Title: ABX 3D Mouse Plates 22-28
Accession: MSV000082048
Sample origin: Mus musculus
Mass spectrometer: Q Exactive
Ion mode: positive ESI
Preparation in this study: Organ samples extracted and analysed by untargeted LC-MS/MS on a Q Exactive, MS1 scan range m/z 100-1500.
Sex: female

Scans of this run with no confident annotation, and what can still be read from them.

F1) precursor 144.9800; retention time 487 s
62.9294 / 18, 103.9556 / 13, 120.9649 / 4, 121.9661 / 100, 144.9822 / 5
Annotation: Likely inorganic or metal-containing ion. This scan alone may not settle the call. Confidence 0.78.

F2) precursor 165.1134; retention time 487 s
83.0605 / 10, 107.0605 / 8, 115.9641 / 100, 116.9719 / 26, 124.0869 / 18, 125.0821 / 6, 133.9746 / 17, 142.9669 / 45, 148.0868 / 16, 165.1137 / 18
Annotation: Ion formula probably C8H13N4+. Some main peaks are unassigned, so the spectrum may be mixed.

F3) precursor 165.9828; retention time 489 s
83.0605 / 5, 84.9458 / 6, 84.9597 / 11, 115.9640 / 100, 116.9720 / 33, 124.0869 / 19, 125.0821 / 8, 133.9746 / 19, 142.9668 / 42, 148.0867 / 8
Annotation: Likely inorganic or metal-containing ion. Confidence 0.80.

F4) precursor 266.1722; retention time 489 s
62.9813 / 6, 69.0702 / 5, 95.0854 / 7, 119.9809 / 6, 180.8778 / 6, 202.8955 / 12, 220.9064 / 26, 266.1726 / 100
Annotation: Likely inorganic or metal-containing ion. This scan alone may not settle the call. Confidence 0.78.

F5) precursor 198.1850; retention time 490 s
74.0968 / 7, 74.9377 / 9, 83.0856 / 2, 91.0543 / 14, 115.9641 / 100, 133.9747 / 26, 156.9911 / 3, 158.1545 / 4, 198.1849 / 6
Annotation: Composition C12H24NO+; not identified further. This scan alone may not settle the call. Some main peaks are unassigned, so the spectrum may be mixed.

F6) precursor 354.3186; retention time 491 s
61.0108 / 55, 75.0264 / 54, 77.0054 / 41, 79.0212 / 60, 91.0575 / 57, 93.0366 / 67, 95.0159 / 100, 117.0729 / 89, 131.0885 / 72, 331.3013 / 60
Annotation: Unknown.

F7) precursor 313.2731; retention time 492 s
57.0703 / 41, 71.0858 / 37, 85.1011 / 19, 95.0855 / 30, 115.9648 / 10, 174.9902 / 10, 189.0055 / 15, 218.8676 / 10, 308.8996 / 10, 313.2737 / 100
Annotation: Composition C19H37O3+; not identified further. Confidence 0.96.
Peak formulas, by exact mass: 57.0703 C4H9+; 71.0858 C5H11+; 85.1011 C6H13+; 95.0855 C7H11+; 313.2737 C19H37O3+ (precursor)

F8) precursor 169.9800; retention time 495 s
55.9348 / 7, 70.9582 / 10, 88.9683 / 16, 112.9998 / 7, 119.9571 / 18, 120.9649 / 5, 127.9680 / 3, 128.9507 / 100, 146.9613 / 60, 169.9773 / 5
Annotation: Likely inorganic or metal-containing ion. Confidence 0.80.
